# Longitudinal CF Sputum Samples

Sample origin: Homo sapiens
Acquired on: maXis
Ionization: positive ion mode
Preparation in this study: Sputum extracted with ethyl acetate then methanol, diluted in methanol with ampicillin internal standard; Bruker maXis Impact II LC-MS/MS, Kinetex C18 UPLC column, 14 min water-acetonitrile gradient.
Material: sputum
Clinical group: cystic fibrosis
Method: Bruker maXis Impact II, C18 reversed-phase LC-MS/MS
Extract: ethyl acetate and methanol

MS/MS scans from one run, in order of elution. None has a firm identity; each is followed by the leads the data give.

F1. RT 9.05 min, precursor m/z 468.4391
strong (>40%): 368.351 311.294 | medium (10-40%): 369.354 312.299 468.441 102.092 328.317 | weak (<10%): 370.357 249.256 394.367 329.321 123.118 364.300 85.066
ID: Tentatively CCCCCCCCCCCCCCCCCC(=O)OCCN1C(C)(C)CC(O)CC1(C)C or a related isomer (C29H57NO3, [M+H]+). This scan alone may not settle the call. (p = 0.69).
Assigned peaks: 102.092: C5H12NO+; 249.256: C18H33+; 311.294: C20H39O2+; 368.351: C23H46NO2+; 394.367: C25H48NO2+ (loss of C4H10O); 468.441: C29H58NO3+ precursor
Chance of each structure for C29H57NO3 [M+H]+: CCCCCCCCCCCCCCCCCC(=O)OCCN1C(C)(C)CC(O)CC1(C)C (0.69); other (0.31)

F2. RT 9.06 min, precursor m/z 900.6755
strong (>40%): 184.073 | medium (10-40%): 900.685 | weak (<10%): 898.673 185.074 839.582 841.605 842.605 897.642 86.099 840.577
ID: Ion formula probably C52H96NNaO7P+. This ion alone may not settle the call. (p = 0.65).
Assigned peaks: 841.605: C49H87NaO7P+ (loss of C3H9N); 900.685: C52H96NNaO7P+ precursor

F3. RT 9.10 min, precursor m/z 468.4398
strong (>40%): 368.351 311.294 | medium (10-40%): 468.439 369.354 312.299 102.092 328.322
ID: Tentatively CCCCCCCCCCCCCCCCCC(=O)OCCN1C(C)(C)CC(O)CC1(C)C or a related isomer (C29H57NO3, [M+H]+). (p = 0.63).
Assigned peaks: 102.092: C5H12NO+; 311.294: C20H39O2+; 328.322: C20H42NO2+; 368.351: C23H46NO2+; 468.439: C29H58NO3+ precursor
Chance of each structure for C29H57NO3 [M+H]+: CCCCCCCCCCCCCCCCCC(=O)OCCN1C(C)(C)CC(O)CC1(C)C (0.63); other (0.37)

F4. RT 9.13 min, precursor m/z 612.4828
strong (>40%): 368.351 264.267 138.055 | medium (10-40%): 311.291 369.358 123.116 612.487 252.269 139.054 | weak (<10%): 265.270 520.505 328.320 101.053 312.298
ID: Tentatively the lipid HexCer 29:1;O2 (C35H67NO8, [M+H-H2O]+). (p = 0.52).
Assigned peaks: 123.116: C9H15+; 138.055: C7H8NO2+; 139.054: C11H7+; 252.269: C17H34N+; 264.267: C18H34N+; 328.320: C20H42NO2+; 368.351: C23H46NO2+; 612.487: C35H66NO7+ precursor

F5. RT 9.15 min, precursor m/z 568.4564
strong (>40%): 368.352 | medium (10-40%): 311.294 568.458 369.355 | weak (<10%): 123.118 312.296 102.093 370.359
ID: Likely formula C33H61NO6 ([M+H]+, ion C33H62NO6+). This scan alone may not settle the call. (p = 0.82).
Assigned peaks: 311.294: C20H39O2+; 368.352: C23H46NO2+; 568.458: C33H62NO6+ precursor
Chance of each structure for C33H61NO6 [M+H]+: CCCCCCCCCCCCCCCCCC(=O)OCCN1C(C)(C)CC(OC(=O)CCC(=O)O)CC1(C)C (in silico) (0.18); other (0.82)

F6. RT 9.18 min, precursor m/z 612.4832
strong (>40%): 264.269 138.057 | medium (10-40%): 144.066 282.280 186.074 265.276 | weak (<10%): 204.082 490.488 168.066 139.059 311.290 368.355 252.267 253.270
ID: Ion formula probably C35H66NO7+. This scan alone may not settle the call. (p = 0.63).
Assigned peaks: 168.066: C8H10NO3+; 252.267: C17H34N+; 264.269: C18H34N+

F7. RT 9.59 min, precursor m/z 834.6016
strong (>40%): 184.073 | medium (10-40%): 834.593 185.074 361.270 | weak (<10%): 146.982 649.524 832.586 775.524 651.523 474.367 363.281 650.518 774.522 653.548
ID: Tentatively the lipid PC 40:6 (C48H84NO8P, [M+H]+). (p = 0.61).
Assigned peaks: 775.524: C45H76O8P+ (loss of C3H9N)

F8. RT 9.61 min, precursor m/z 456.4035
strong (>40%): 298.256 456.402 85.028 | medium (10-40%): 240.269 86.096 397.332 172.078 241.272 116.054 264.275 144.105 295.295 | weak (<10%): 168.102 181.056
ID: Ion formula probably C27H54NO4+.

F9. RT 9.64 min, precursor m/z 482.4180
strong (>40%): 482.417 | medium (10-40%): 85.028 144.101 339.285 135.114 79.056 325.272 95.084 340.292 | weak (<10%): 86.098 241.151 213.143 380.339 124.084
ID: Small ions: 144.101 C7H14NO2+, 85.028 C4H5O2+.

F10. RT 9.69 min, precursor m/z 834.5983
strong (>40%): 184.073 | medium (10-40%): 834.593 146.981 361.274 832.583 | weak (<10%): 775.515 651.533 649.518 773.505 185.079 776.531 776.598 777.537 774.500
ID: Likely formula C48H84NO8P ([M+H]+, ion C48H85NO8P+). Likely class: Glycerophospholipids. (p = 0.98).
Assigned peaks: 361.274: C23H37O3+; 649.518: C43H69O4+; 834.593: C48H85NO8P+ precursor

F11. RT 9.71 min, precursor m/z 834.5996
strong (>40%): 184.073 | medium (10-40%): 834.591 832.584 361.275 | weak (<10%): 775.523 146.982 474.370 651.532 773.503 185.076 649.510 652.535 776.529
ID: Likely formula C48H84NO8P ([M+H]+, ion C48H85NO8P+). Likely class: Glycerophospholipids. This scan alone may not settle the call. (p = 0.87).
Assigned peaks: 361.275: C26H35N+•; 474.370: C26H53NO4P+; 775.523: C45H76O8P+ (loss of C3H9N)

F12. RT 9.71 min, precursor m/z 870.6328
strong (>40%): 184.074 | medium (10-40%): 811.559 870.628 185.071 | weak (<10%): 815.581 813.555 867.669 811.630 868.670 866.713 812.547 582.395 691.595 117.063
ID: Tentatively the lipid PC 44:7 (C52H90NO8P, [M+H-H2O]+). This scan alone may not settle the call. (p = 0.67).
Assigned peaks: 811.559: C49H80O7P+ (loss of C3H9N); 870.628: C52H89NO7P+ precursor

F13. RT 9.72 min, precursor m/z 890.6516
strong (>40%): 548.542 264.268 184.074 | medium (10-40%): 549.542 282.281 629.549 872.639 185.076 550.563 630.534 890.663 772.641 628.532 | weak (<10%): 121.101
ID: Mass differences fit H2O to 872.639. Small ions: 121.101 C9H13+.

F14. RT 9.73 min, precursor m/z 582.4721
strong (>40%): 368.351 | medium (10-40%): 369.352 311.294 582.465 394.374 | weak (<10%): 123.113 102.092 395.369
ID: Ion formula C34H64NO6+; adduct and structure open. This scan alone may not settle the call. (p = 0.91).
Assigned peaks: 102.092: C5H12NO+; 311.294: C20H39O2+; 368.351: C23H46NO2+; 582.465: C34H64NO6+ precursor

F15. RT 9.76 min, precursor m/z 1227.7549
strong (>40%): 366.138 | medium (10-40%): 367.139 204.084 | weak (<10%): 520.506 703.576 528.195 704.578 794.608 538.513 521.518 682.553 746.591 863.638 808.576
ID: Likely formula C60H110N2O23 ([M+H]+, ion C60H111N2O23+). (p = 0.77).
Assigned peaks: 366.138: C14H24NO10+
Chance of each structure for C60H110N2O23 [M+H]+: Gb4Cer d18:1/16:0, CCCCCCCCCCCCCC=CC(O)C(COC1OC(CO)C(OC2OC(CO)C(OC3OC(CO)C(O)C(OC4OC(CO)C(O)C(O)C4NC(C)=O)C3O)C(O)C2O)C(O)C1O)NC(=O)CCCCCCCCCCCCCCC (0.14); GA1 d18:1/16:0, CCCCCCCCCCCCCC=CC(O)C(COC1OC(CO)C(OC2OC(CO)C(OC3OC(CO)C(O)C(OC4OC(CO)C(O)C(O)C4O)C3NC(C)=O)C(O)C2O)C(O)C1O)NC(=O)CCCCCCCCCCCCCCC (0.12); GA1 d18:0/28:5, CCCCCCC=CCCCCCCCC(=O)NC(COC1OC(CO)C(OC2OC(CO)C(OC3OC(CO)C(O)C(OC4OC(CO)C(O)C(O)C4O)C3NC(C)=O)C(O)C2O)C(O)C1O)C(O)CCCCCCCCCCCCCCC (0.08); GA1 d20:0/14:1, CCCCC=CCCCCCCCC(=O)NC(COC1OC(CO)C(OC2OC(CO)C(OC3OC(CO)C(O)C(OC4OC(CO)C(O)C(O)C4O)C3NC(C)=O)C(O)C2O)C(O)C1O)C(O)CCCCCCCCCCCCCCCCC (0.08); GA1 d18:0/32:6, CCCCCCCCCC=CCCCCC(=O)NC(COC1OC(CO)C(OC2OC(CO)C(OC3OC(CO)C(O)C(OC4OC(CO)C(O)C(O)C4O)C3NC(C)=O)C(O)C2O)C(O)C1O)C(O)CCCCCCCCCCCCCCC (0.06); other (0.52)

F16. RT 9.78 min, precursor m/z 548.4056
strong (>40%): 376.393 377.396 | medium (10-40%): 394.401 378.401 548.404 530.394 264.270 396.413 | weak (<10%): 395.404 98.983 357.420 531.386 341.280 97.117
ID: Ion formula probably C29H59NO6P+. This scan alone may not settle the call.

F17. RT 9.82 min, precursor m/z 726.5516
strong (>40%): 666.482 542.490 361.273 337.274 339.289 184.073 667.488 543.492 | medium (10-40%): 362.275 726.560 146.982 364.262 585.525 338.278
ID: No confident match or formula.

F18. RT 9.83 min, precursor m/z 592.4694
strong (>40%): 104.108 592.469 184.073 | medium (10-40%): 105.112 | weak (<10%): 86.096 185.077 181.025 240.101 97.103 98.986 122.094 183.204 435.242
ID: Ion formula C32H67NO6P+; adduct and structure open. This scan alone may not settle the call.

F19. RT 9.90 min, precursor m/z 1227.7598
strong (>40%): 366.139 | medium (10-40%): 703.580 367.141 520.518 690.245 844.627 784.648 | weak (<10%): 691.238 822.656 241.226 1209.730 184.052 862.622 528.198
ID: Likely formula C60H110N2O23 ([M+H]+, ion C60H111N2O23+). This scan alone may not settle the call. (p = 0.72).
Assigned peaks: 366.139: C14H24NO10+; 844.627: C47H88O12+•; 862.622: C46H88NO13+
Chance of each structure for C60H110N2O23 [M+H]+: Gb4Cer d18:1/16:0, CCCCCCCCCCCCCC=CC(O)C(COC1OC(CO)C(OC2OC(CO)C(OC3OC(CO)C(O)C(OC4OC(CO)C(O)C(O)C4NC(C)=O)C3O)C(O)C2O)C(O)C1O)NC(=O)CCCCCCCCCCCCCCC (0.10); GA1 d18:1/16:0, CCCCCCCCCCCCCC=CC(O)C(COC1OC(CO)C(OC2OC(CO)C(OC3OC(CO)C(O)C(OC4OC(CO)C(O)C(O)C4O)C3NC(C)=O)C(O)C2O)C(O)C1O)NC(=O)CCCCCCCCCCCCCCC (0.09); GA1 d18:0/28:5, CCCCCCC=CCCCCCCCC(=O)NC(COC1OC(CO)C(OC2OC(CO)C(OC3OC(CO)C(O)C(OC4OC(CO)C(O)C(O)C4O)C3NC(C)=O)C(O)C2O)C(O)C1O)C(O)CCCCCCCCCCCCCCC (0.06); GA1 d20:0/14:1, CCCCC=CCCCCCCCC(=O)NC(COC1OC(CO)C(OC2OC(CO)C(OC3OC(CO)C(O)C(OC4OC(CO)C(O)C(O)C4O)C3NC(C)=O)C(O)C2O)C(O)C1O)C(O)CCCCCCCCCCCCCCCCC (0.05); GA1 d18:0/32:6, CCCCCCCCCC=CCCCCC(=O)NC(COC1OC(CO)C(OC2OC(CO)C(OC3OC(CO)C(O)C(OC4OC(CO)C(O)C(O)C4O)C3NC(C)=O)C(O)C2O)C(O)C1O)C(O)CCCCCCCCCCCCCCC (0.05); other (0.65)

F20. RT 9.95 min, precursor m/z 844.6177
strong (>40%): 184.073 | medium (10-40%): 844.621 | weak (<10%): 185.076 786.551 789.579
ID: Ion formula probably C48H88NNaO7P+. (p = 0.52)

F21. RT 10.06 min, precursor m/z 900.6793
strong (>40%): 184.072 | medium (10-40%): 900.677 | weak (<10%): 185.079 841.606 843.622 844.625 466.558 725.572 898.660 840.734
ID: Ion formula probably C54H95NO7P+. This scan alone may not settle the call. (p = 0.73).
Assigned peaks: 841.606: C51H86O7P+ (loss of C3H9N); 843.622: C51H88O7P+ (loss of C3H7N); 900.677: C54H95NO7P+ precursor

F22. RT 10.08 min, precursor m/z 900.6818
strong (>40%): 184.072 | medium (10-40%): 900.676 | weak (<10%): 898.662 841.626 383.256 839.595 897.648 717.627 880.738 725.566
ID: Tentatively the lipid PC O-46:8 (C54H94NO7P, [M+H]+). This scan alone may not settle the call. (p = 0.69)

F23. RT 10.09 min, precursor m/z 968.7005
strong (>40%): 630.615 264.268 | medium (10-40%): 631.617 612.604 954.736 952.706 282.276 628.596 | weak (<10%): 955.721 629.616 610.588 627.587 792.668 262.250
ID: Tentatively the lipid Hex2Cer 40:1;O2 (C52H99NO13, [M+Na]+). This ion alone may not settle the call. (p = 0.58).
Assigned peaks: 262.250: C16H33NNa+; 264.268: C18H34N+; 628.596: C40H79NNaO2+; 792.668: C46H91NNaO7+

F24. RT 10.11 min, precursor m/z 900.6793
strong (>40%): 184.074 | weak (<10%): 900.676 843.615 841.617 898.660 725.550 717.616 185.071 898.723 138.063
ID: Ion formula probably C54H95NO7P+. This scan alone may not settle the call.

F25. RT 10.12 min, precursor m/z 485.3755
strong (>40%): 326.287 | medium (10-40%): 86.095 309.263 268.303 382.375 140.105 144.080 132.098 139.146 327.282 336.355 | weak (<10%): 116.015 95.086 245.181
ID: Likely formula C27H52N2O3S ([M+H]+, ion C27H53N2O3S+). Likely class: Carboxylic acids and derivatives. This scan alone may not settle the call. (p = 0.89).
Assigned peaks: 86.095: C5H12N+; 95.086: C7H11+; 144.080: C10H10N+; 326.287: C20H40NS+; 327.282: C19H39N2S+

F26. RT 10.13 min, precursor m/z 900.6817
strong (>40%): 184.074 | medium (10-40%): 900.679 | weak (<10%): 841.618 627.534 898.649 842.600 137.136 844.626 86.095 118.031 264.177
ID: Likely formula C54H94NO7P ([M+H]+, ion C54H95NO7P+). (p = 0.74).
Assigned peaks: 627.534: C41H71O4+; 900.679: C54H95NO7P+ precursor

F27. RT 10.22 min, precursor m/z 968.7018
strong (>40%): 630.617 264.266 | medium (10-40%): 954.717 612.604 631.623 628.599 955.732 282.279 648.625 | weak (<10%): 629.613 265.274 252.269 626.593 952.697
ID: Likely the lipid Hex2Cer 40:1;O2 (C52H99NO13, [M+Na]+). This ion alone may not settle the call. (p = 0.71).
Assigned peaks: 252.269: C17H34N+; 264.266: C16H35NNa+; 282.279: C18H36NO+

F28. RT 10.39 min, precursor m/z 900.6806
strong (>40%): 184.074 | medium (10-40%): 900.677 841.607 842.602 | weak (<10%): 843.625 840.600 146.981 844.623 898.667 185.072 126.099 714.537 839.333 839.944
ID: Tentatively the lipid PC O-46:8 (C54H94NO7P, [M+H]+). This scan alone may not settle the call. (p = 0.69).
Assigned peaks: 841.607: C51H86O7P+ (loss of C3H9N); 842.602: C50H85NO7P+ (loss of C4H10); 843.625: C51H88O7P+ (loss of C3H7N); 844.623: C50H87NO7P+ (loss of C4H8); 900.677: C54H95NO7P+ precursor

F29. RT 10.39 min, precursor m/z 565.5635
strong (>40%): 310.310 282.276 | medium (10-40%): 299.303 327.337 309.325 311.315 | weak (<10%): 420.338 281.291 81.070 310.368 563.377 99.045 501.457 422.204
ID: [M+H]+ of C36H72N2O2; probably N-[2-(hexadecanoylamino)ethyl]octadecanamide, CCCCCCCCCCCCCCCCCC(=O)NCCNC(=O)CCCCCCCCCCCCCCC or a near isomer. This scan alone may not settle the call. (p = 0.74).
Assigned peaks: 81.070: C6H9+; 309.325: C20H41N2+; 310.310: C20H40NO+; 327.337: C20H43N2O+
Chance of each structure for C36H72N2O2 [M+H]+: N-[2-(hexadecanoylamino)ethyl]octadecanamide, CCCCCCCCCCCCCCCCCC(=O)NCCNC(=O)CCCCCCCCCCCCCCC (0.74); other (0.26)
